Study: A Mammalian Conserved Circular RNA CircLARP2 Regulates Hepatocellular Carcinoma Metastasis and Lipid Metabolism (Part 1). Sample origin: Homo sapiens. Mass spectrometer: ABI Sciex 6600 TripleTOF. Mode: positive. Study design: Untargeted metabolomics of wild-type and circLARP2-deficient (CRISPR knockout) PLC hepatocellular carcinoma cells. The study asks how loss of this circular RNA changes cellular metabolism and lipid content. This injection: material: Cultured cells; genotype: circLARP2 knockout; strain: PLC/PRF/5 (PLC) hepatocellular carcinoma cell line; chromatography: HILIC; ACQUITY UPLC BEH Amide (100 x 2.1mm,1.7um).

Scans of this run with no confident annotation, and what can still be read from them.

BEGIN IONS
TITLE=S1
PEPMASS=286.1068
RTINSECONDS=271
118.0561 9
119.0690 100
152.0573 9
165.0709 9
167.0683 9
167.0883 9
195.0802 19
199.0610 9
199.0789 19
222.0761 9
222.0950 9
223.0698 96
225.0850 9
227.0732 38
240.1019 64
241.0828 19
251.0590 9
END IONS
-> Best ion formula, uncertain: C16H16NO4+. This scan alone may not settle the call.

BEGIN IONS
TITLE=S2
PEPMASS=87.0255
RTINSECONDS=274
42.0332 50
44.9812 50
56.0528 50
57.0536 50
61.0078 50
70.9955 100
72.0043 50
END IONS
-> Best ion formula, uncertain: C4H7S+. May be an in-source fragment. Some main peaks are unassigned, so the spectrum may be mixed. The spectrum may be mixed.

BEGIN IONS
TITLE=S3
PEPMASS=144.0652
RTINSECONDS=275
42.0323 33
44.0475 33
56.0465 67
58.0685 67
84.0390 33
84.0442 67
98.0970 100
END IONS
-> Best ion formula, uncertain: C6H10NO3+. Some main peaks are unassigned, so the spectrum may be mixed.

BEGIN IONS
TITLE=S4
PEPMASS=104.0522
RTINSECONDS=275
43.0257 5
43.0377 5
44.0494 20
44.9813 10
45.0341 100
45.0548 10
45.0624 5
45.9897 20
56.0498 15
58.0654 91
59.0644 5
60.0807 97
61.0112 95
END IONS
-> C4H10NS+; most likely C4H9NS as [M+H]+. No structure assigned.
Chance of each structure for C4H9NS [M+H]+: Thiomorpholine, C1CSCCN1: 0.27 | 2-methyl-1,3-thiazolidine, CC1NCCS1: 0.05 | something else: 0.68
Peak assignments: 44.0494: C2H6N+ | 56.0498: C3H6N+ | 58.0654: C3H8N+ | 60.0807: C3H10N+ | 61.0112: C2H5S+

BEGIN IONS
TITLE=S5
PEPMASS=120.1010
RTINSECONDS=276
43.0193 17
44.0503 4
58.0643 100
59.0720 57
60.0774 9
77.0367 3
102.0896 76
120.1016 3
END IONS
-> Composition C5H14NO2+; not identified further. This scan alone may not settle the call.
Chance of each structure for C5H13NO2 [M+H]+: 1-hydroxy-2-(trimethylazaniumyl)ethanolate, C[N+](C)(C)CC([O-])O: 0.17 | something else: 0.83
Peak assignments: 58.0643: C3H8N+ | 120.1016: C5H14NO2+ precursor

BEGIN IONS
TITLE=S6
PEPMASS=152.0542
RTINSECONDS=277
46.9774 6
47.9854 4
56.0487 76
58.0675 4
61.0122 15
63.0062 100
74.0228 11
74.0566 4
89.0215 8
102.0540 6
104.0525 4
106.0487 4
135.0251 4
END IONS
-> Tentative formulas, best first: C4H10NO5+ 0.74. If right, neutral C4H9NO5, [M+H]+. Under C4H10NO5+: fragments: 106.0487 C3H8NO3+, 74.0228 C2H4NO2+, 63.0062 CH3O3+, 56.0487 C3H6N+.

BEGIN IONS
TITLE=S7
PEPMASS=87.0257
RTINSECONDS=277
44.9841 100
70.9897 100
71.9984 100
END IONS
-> Best ion formula, uncertain: C4H7S+. May be an in-source fragment. Some main peaks are unassigned, so the spectrum may be mixed.

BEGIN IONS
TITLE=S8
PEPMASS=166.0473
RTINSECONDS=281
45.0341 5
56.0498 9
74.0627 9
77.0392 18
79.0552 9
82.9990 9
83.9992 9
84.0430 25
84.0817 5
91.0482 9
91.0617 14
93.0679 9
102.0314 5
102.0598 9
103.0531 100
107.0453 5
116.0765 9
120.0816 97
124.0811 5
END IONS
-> Best ion formula, uncertain: C6H9NNaO3+. Another ion of the same compound would help confirm this.

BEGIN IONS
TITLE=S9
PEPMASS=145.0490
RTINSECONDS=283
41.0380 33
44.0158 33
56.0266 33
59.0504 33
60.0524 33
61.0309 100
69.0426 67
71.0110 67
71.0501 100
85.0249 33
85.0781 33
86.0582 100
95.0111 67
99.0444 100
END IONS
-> Composition C6H9O4+; not identified further. Some main peaks are unassigned, so the spectrum may be mixed.

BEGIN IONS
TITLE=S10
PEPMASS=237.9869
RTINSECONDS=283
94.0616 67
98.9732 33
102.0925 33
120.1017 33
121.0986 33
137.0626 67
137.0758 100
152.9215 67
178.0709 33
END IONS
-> Reads as inorganic or metal-containing ion. This scan alone may not settle the call.

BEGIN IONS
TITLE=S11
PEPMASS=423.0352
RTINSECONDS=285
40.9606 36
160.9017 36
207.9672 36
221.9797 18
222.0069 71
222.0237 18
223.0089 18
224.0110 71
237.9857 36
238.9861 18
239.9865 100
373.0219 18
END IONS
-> Tentative formulas, best first: C13H17N2O10P2+ 0.26.

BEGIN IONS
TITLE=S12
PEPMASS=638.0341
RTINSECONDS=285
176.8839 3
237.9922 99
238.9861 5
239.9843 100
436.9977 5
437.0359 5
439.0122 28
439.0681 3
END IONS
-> Reads as inorganic or metal-containing ion.

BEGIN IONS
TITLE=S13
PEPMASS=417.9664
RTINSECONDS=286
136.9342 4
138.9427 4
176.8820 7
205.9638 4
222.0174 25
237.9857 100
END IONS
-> Reads as inorganic or metal-containing ion.

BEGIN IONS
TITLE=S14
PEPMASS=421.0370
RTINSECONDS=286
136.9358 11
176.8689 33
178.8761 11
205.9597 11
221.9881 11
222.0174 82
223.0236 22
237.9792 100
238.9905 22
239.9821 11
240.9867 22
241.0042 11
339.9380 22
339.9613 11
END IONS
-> Reads as inorganic or metal-containing ion.

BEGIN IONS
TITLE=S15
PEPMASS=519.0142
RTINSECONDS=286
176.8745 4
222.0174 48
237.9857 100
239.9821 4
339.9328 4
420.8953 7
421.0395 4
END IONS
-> Reads as inorganic or metal-containing ion.
